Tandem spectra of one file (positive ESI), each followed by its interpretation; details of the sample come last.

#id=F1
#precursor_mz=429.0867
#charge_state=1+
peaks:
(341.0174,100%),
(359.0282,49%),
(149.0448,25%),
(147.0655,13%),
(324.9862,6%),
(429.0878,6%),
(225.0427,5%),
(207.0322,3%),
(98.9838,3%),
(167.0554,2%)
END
Likely siloxane background ion. RT = 1618 s

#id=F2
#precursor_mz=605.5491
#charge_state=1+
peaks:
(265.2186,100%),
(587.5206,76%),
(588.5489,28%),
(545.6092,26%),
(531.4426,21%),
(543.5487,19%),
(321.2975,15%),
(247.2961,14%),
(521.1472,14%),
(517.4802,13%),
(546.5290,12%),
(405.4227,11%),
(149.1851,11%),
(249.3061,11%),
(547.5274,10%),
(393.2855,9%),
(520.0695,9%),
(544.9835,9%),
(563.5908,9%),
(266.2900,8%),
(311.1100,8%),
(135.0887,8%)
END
Tentative composition C39H73O4+. A better scan would help confirm this. RT = 1647 s

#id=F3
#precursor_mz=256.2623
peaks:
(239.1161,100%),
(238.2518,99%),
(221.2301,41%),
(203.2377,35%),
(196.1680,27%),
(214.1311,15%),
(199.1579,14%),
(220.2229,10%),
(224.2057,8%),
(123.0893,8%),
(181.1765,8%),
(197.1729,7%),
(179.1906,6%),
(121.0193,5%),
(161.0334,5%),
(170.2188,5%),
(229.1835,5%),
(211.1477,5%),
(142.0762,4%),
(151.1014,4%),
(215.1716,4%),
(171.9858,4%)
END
Tentative composition C16H34NO+. Much of the strong signal is not assigned to this ion. RT = 1570 s

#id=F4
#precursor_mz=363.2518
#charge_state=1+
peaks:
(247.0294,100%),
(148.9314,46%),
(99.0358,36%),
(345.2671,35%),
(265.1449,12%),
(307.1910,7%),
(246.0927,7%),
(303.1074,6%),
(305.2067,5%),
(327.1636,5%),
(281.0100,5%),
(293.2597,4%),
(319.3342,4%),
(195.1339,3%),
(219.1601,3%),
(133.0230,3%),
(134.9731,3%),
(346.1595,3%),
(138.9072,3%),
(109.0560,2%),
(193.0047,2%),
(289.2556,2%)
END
Composition C22H35O4+; not identified further. A better scan would help confirm this. Much of the strong signal is not assigned to this ion. RT = 1627 s

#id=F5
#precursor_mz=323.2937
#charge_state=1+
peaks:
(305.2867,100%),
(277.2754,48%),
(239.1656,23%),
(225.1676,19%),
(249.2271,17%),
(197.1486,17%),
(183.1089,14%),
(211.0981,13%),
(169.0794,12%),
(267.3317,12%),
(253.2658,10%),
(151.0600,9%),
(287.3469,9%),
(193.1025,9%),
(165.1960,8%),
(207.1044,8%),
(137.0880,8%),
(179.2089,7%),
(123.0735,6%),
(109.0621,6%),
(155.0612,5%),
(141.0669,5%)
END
Tentative composition C21H39O2+. A better scan would help confirm this. Much of the strong signal is not assigned to this ion. RT = 1656 s

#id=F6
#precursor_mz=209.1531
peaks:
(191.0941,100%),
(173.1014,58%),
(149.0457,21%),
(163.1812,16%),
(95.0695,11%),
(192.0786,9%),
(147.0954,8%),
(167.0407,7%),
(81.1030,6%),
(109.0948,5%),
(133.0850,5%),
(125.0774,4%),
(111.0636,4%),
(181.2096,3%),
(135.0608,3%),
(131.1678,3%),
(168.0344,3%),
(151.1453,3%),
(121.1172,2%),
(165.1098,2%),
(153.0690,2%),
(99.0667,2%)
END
Composition C13H21O2+; not identified further. A better scan would help confirm this. Much of the strong signal is not assigned to this ion. RT = 1585 s

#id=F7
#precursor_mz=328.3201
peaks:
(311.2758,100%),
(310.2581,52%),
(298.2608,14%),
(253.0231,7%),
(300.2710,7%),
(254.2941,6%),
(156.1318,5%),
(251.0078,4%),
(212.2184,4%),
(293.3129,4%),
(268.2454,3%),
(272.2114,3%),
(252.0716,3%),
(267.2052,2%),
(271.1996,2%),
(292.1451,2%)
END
Tentative composition C20H42NO2+. Much of the strong signal is not assigned to this ion. RT = 1667 s

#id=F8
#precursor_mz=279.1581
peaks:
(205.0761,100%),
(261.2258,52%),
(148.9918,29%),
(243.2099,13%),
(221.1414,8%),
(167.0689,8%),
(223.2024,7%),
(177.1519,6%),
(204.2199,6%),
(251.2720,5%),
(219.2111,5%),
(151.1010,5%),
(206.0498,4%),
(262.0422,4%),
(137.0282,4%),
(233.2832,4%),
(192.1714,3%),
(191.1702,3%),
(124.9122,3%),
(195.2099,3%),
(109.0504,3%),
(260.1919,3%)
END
Composition C16H23O4+; not identified further. A better scan would help confirm this. Much of the strong signal is not assigned to this ion. RT = 1646 s

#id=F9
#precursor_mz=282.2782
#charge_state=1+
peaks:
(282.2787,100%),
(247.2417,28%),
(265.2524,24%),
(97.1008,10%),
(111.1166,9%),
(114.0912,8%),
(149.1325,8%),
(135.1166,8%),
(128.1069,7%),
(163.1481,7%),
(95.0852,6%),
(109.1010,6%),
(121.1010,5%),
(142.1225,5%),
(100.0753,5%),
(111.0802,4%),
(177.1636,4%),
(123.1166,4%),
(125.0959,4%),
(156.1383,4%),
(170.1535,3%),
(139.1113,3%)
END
Tentatively the lipid FA 18:1 amide (C18H35NO, [M+H]+). RT = 1608 s.
Annotated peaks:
- 282.2787 C18H36NO+ precursor
- 265.2524 C18H33O+ (loss of NH3)
- 247.2417 C18H31+ (loss of H2O + NH3)
- 170.1535 C10H20NO+
- 156.1383 C9H18NO+
- 149.1325 C11H17+
- 142.1225 C8H16NO+
- 139.1113 C9H15O+
- 135.1166 C10H15+
- 128.1069 C7H14NO+
- 125.0959 C8H13O+
- 123.1166 C9H15+
- 121.1010 C9H13+
- 114.0912 C6H12NO+
- 111.1166 C8H15+
- 111.0802 C7H11O+
- 109.1010 C8H13+
- 100.0753 C5H10NO+
- 97.1008 C7H13+
- 95.0852 C7H11+

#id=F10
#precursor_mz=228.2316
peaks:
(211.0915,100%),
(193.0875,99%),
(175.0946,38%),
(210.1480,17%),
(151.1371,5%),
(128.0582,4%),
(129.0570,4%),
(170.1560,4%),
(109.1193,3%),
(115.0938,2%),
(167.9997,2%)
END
Tentative composition C14H30NO+. A better scan would help confirm this. Much of the strong signal is not assigned to this ion. RT = 1666 s

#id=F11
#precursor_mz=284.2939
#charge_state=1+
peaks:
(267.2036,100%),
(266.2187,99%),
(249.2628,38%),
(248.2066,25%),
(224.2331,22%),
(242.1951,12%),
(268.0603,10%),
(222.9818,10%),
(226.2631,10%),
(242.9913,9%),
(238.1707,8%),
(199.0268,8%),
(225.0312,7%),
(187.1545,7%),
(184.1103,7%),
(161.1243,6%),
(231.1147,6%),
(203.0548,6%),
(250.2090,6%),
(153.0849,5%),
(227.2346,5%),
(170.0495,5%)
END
Tentative composition C18H38NO+. Much of the strong signal is not assigned to this ion. RT = 1641 s

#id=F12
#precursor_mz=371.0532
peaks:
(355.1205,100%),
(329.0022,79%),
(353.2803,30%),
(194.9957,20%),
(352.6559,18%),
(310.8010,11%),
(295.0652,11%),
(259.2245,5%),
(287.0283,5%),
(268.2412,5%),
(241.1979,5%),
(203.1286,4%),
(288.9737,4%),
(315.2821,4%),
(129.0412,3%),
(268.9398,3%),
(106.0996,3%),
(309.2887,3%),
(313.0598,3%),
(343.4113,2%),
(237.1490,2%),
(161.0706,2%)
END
Likely metal adduct ion. A better scan would help confirm this. RT = 1632 s

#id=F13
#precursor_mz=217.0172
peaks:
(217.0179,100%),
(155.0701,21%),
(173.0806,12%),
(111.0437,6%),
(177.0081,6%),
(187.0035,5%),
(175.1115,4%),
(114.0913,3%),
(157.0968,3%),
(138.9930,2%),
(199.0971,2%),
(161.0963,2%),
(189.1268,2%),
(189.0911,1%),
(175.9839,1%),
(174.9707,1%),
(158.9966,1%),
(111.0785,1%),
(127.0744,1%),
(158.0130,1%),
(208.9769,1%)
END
Unknown. RT = 1621 s

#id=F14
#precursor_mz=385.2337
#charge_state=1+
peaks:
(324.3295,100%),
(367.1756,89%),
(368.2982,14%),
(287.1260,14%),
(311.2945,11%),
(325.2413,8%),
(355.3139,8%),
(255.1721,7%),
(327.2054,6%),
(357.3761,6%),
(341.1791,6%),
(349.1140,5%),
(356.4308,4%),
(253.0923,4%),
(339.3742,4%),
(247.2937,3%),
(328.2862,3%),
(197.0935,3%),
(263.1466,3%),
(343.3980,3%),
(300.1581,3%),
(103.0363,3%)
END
Composition C22H34NaO4+; not identified further. A better scan would help confirm this. RT = 1640 s

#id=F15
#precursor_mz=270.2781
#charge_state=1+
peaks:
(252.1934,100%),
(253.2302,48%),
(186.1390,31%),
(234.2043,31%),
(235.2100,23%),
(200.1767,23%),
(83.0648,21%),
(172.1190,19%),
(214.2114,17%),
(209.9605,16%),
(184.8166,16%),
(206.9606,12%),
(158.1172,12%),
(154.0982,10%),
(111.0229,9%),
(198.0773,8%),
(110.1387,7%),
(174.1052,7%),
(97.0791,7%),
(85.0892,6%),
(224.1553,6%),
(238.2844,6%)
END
Tentative composition C17H36NO+. Much of the strong signal is not assigned to this ion. RT = 1654 s

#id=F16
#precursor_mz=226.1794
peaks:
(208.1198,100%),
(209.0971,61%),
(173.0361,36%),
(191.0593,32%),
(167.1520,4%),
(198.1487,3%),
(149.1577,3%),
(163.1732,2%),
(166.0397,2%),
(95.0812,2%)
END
Composition C13H24NO2+; not identified further. A better scan would help confirm this. Much of the strong signal is not assigned to this ion. RT = 1582 s

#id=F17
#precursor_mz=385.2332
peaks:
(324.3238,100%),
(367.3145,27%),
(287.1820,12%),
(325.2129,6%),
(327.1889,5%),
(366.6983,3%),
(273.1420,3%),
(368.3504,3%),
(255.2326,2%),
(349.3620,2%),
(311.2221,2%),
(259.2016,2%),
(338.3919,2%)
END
Composition C22H34NaO4+; not identified further. A better scan would help confirm this. Much of the strong signal is not assigned to this ion. RT = 1576 s

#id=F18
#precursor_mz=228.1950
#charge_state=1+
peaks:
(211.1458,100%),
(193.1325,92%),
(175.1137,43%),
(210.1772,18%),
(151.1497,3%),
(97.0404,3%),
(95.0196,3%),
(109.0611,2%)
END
Tentative composition C13H26NO2+. A better scan would help confirm this. Much of the strong signal is not assigned to this ion. RT = 1591 s

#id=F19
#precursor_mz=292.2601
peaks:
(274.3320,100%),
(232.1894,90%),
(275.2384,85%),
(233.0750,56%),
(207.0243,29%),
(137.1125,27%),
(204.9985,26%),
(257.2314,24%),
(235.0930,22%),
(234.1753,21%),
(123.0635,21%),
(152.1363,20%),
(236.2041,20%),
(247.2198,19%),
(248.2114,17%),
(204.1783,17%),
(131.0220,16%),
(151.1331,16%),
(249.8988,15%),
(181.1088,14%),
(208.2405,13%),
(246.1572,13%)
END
Tentative composition C17H35NNaO+. Another ion of the same compound would help confirm this. Much of the strong signal is not assigned to this ion. RT = 1662 s

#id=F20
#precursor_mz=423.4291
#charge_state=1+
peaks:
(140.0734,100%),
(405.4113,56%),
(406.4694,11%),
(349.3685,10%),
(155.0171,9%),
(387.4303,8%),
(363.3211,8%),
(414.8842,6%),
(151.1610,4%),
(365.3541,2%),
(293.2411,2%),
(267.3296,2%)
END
Tentative composition C27H55N2O+. A better scan would help confirm this. Much of the strong signal is not assigned to this ion. RT = 1597 s

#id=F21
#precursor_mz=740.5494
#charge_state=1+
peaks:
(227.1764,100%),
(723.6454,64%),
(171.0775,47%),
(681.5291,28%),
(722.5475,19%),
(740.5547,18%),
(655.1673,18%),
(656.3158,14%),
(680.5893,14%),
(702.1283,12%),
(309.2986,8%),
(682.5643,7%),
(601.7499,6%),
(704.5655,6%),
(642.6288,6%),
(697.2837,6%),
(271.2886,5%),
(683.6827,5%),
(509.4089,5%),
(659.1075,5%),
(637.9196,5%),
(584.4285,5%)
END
Composition C38H78NO12+; not identified further. A better scan would help confirm this. Much of the strong signal is not assigned to this ion. RT = 1568 s

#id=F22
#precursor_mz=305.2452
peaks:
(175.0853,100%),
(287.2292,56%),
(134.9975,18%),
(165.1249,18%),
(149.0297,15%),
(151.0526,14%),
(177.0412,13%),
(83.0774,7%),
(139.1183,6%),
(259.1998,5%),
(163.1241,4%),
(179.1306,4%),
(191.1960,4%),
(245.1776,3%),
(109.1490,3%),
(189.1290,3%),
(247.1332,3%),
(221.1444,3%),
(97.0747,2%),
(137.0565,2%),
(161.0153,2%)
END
Composition C20H33O2+; not identified further. A better scan would help confirm this. Much of the strong signal is not assigned to this ion. RT = 1595 s

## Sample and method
Organism or sample type: Homo sapiens
Mass spectrometer: LTQ Orbitrap Velos
Method: lipidomics, positive mode
Treatment: icMERS-CoV infection
Material: Calu-3 2B4 cells
Time: 0 hours
Data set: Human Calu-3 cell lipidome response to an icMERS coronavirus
